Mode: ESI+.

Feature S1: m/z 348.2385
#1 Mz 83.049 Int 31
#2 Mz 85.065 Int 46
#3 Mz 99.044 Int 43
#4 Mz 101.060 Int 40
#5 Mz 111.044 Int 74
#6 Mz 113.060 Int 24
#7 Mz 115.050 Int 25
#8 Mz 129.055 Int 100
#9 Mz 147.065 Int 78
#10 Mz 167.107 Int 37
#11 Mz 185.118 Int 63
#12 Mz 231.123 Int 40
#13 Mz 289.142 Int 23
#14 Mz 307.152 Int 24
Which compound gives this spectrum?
Best ion formula, uncertain: C17H34NO6+. (p = 0.71). Observed at 380 s.
Structure candidates for C17H30O6 [M+NH4]+, most likely first: 6-O-(1-butoxy-1-oxopropan-2-yl) 1-O-butyl hexanedioate, CCCCOC(=O)CCCCC(=O)OC(C)C(=O)OCCCC 0.29 | none of these 0.71
Fragment ions: 83.049 C5H7O+ | 85.065 C5H9O+ | 99.044 C5H7O2+ | 101.060 C5H9O2+ | 111.044 C6H7O2+ | 113.060 C6H9O2+ | 129.055 C6H9O3+ | 147.065 C6H11O4+ | 167.107 C10H15O2+ | 185.118 C10H17O3+ | 231.123 C11H19O5+

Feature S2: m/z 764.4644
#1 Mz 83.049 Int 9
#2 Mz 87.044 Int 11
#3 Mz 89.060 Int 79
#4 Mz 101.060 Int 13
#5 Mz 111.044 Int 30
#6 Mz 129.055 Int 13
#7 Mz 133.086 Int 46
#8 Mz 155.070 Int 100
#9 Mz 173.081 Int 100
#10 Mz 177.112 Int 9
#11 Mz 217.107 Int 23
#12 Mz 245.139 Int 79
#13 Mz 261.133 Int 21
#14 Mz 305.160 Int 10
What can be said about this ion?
Fragments with one fitting formula: 173.081 C8H13O4+, 155.070 C8H11O3+, 129.055 C6H9O3+, 111.044 C6H7O2+, 101.060 C5H9O2+, 89.060 C4H9O2+, 87.044 C4H7O2+, 83.049 C5H7O+. Observed at 378 s.

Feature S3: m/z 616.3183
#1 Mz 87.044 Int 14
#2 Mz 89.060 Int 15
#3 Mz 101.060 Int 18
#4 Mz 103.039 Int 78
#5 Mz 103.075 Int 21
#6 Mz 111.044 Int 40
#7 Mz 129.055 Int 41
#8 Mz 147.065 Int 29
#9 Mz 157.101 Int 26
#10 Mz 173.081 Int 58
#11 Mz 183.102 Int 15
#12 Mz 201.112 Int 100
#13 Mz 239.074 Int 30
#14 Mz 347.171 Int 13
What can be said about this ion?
Tentative formulas, best first: C26H50NO15+ (96% of fragment height). If right, neutral C26H46O15, [M+NH4]+. Under C26H50NO15+: main product ions: 347.171 C16H27O8+, 201.112 C10H17O4+, 183.102 C10H15O3+, 173.081 C8H13O4+, 157.101 C12H13+, 147.065 C6H11O4+, 129.055 C6H9O3+, 111.044 C6H7O2+, 103.075 C5H11O2+, 103.039 C4H7O3+, 101.060 C5H9O2+, 89.060 C4H9O2+, 87.044 C4H7O2+. Observed at 378 s.

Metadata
Source given for the study: environmental samples
Instrument: Q Exactive
Study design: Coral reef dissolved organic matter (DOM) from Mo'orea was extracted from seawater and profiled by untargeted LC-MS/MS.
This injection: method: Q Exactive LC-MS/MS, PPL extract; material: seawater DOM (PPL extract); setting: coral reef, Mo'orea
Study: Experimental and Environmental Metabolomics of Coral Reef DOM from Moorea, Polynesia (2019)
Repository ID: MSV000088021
